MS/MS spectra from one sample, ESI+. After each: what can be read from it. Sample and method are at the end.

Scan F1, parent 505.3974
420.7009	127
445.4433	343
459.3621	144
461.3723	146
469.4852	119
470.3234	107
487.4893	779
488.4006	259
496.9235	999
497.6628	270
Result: Best ion formula, uncertain: C30H53N2O4+. A better scan would help confirm this. Much of the strong signal is not assigned to this ion. It comes off at 15.8 min.

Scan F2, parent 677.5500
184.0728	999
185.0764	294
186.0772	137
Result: Reads as inorganic or metal-containing ion. A better scan would help confirm this. (p = 0.58). It comes off at 15.8 min.

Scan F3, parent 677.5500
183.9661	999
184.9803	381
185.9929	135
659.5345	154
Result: Reads as inorganic or metal-containing ion. A better scan would help confirm this. (p = 0.73). It comes off at 15.9 min.

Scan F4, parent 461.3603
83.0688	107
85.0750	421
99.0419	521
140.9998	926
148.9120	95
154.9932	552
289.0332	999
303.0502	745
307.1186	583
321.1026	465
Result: Best ion formula, uncertain: C29H49O4+. A better scan would help confirm this. Much of the strong signal is not assigned to this ion. It comes off at 15.9 min.

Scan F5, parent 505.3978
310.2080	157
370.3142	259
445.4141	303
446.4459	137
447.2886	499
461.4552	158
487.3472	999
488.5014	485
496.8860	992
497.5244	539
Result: Best ion formula, uncertain: C30H53N2O4+. A better scan would help confirm this. Much of the strong signal is not assigned to this ion. It comes off at 16.0 min.

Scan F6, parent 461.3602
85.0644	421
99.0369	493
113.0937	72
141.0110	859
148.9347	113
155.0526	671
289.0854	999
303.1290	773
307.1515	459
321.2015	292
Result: Composition C29H49O4+; not identified further. A better scan would help confirm this. Much of the strong signal is not assigned to this ion. It comes off at 16.1 min.

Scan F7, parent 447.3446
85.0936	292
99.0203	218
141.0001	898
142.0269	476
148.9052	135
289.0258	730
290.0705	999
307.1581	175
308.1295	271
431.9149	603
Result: Best ion formula, uncertain: C28H47O4+. A better scan would help confirm this. Much of the strong signal is not assigned to this ion. It comes off at 16.2 min.

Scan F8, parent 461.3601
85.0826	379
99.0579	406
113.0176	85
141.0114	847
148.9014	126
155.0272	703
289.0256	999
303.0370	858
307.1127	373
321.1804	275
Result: Best ion formula, uncertain: C29H49O4+. A better scan would help confirm this. Much of the strong signal is not assigned to this ion. It comes off at 16.3 min.

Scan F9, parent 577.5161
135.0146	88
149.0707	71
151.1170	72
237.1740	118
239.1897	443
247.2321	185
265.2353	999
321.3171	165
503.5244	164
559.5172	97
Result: Composition C37H69O4+; not identified further. A better scan would help confirm this. It comes off at 16.3 min.

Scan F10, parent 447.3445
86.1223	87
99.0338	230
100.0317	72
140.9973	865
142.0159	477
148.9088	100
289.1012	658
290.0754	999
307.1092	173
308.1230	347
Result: Best ion formula, uncertain: C28H47O4+. A better scan would help confirm this. Much of the strong signal is not assigned to this ion. It comes off at 16.4 min.

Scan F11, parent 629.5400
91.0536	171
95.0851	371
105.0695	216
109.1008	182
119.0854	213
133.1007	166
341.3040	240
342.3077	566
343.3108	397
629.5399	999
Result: Low-mass fragments fit 133.1007 C10H13+, 119.0854 C9H11+, 109.1008 C8H13+, 105.0695 C8H9+, 95.0851 C7H11+, 91.0536 C7H7+. Commonly read as 91.0536 (benzyl or tropylium), though other structures fit. It comes off at 16.7 min.

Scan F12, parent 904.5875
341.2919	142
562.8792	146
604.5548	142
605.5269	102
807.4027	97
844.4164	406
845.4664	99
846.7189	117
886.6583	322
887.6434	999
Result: Best ion formula, uncertain: C47H87NO13P+. Much of the strong signal is not assigned to this ion. It comes off at 16.8 min.

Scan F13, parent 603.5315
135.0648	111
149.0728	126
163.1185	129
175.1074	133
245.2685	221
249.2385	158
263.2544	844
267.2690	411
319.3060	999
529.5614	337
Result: Composition C39H71O4+; not identified further. A better scan would help confirm this. It comes off at 16.8 min.

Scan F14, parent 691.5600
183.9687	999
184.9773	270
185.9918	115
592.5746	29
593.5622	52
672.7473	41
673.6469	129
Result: Reads as inorganic or metal-containing ion. A better scan would help confirm this. (p = 0.78). It comes off at 16.9 min.

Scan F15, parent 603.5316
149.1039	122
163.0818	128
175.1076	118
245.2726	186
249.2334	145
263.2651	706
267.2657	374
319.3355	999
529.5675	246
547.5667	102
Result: Best ion formula, uncertain: C39H71O4+. It comes off at 17.0 min.

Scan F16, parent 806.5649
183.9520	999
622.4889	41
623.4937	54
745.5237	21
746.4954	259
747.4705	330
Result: Best ion formula, uncertain: C46H81NO8P+. A better scan would help confirm this. Much of the strong signal is not assigned to this ion. It comes off at 17.5 min.

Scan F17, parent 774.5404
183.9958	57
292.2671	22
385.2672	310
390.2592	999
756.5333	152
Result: Best ion formula, uncertain: C45H77NO7P+. It comes off at 19.6 min.

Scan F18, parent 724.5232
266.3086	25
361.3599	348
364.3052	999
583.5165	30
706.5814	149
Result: Best ion formula, uncertain: C41H75NO7P+. A better scan would help confirm this. It comes off at 19.9 min.

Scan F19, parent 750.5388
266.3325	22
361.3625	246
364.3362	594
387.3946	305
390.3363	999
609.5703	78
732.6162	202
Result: Composition C43H77NO7P+; not identified further. A better scan would help confirm this. It comes off at 20.0 min.

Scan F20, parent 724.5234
361.3291	286	C21H45O4+
364.3194	999	C23H42NO2+
583.5332	23
706.5866	144
Result: Best ion formula, uncertain: C41H75NO7P+. A better scan would help confirm this. (p = 0.81). It comes off at 20.0 min.

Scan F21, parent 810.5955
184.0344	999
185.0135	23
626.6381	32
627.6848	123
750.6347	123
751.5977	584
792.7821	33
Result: Best ion formula, uncertain: C46H85NO8P+. It comes off at 20.6 min.

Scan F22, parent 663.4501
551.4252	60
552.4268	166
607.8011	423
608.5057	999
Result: Composition C42H64O4P+; not identified further. A better scan would help confirm this. Much of the strong signal is not assigned to this ion. It comes off at 20.9 min.

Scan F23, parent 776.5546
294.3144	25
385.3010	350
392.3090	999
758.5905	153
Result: Composition C45H79NO7P+; not identified further. A better scan would help confirm this. It comes off at 21.2 min.

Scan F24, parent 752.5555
266.2384	26
361.2492	254	C19H38O4P+
363.4325	30
364.2184	727
389.2889	336
390.2538	92
392.2325	999	C22H35NO3P+
611.5232	61
734.5600	234
Result: Likely the lipid PE 38:3 (C43H80NO8P, [M+H-H2O]+). (p = 0.72). It comes off at 21.3 min.

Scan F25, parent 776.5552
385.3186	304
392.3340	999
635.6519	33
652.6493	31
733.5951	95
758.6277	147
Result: Composition C45H79NO7P+; not identified further. A better scan would help confirm this. It comes off at 21.4 min.

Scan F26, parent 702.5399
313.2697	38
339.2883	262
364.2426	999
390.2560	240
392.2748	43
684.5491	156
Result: Composition C39H77NO7P+; not identified further. A better scan would help confirm this. It comes off at 21.5 min.

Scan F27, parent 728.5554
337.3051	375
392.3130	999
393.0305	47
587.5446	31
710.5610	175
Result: Best ion formula, uncertain: C41H79NO7P+. A better scan would help confirm this. It comes off at 21.8 min.

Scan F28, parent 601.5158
95.0852	223	C7H11+
109.1009	159	C8H13+
121.1010	121	C9H13+
123.1167	103	C9H15+
135.1168	114	C10H15+
263.2368	146	C18H31O+
265.2521	78	C18H33O+
527.4818	99	C36H63O2+ loss of C3H6O2
545.4924	146	C36H65O3+ loss of C3H4O
601.5182	999	C39H69O4+ precursor
Result: Best ion formula, uncertain: C39H69O4+. (p = 0.85). It comes off at 22.2 min.

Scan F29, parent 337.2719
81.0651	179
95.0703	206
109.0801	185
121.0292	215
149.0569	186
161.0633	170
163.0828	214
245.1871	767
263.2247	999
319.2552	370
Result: Composition C21H37O3+; not identified further. A better scan would help confirm this. Much of the strong signal is not assigned to this ion. It comes off at 22.3 min.

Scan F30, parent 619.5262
95.0851	176	C7H11+
97.1008	123	C7H13+
109.1009	168	C8H13+
121.1010	113	C9H13+
123.1166	115	C9H15+
135.1168	105	C10H15+
527.4818	561	C36H63O2+ loss of C3H8O3
545.4922	564	C36H65O3+ loss of C3H6O2
601.5182	425	C39H69O4+ loss of H2O
619.5284	999	C39H71O5+ precursor
Result: Likely formula C39H70O5 ([M+H]+, ion C39H71O5+). (p = 0.85). It comes off at 22.3 min.

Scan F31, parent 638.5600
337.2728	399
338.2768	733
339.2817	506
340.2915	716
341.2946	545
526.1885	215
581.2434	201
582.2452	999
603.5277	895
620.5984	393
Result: Best ion formula, uncertain: C39H74NO5+. What was isolated is the M+2 isotope of that ion. It comes off at 22.3 min.

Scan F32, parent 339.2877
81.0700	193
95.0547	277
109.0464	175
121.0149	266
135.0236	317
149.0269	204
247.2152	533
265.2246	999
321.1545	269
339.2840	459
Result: Composition C21H39O3+; not identified further. A better scan would help confirm this. Much of the strong signal is not assigned to this ion. It comes off at 22.3 min.

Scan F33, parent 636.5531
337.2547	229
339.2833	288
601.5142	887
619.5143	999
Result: Composition C39H74NO5+; not identified further. A better scan would help confirm this. It comes off at 22.4 min.

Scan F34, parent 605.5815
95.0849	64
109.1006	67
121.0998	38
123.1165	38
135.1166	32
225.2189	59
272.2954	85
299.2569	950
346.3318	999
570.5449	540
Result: Precursor loses H2O + NH3 to 570.5449. Low-mass fragments fit 109.1006 C8H13+, 95.0849 C7H11+. It comes off at 22.4 min.

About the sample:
Species: Homo sapiens
Instrument: LTQ Velos ETD
Material: blood plasma
Clinical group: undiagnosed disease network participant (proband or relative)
Method: LC-MS/MS lipidomics, positive mode
Dataset: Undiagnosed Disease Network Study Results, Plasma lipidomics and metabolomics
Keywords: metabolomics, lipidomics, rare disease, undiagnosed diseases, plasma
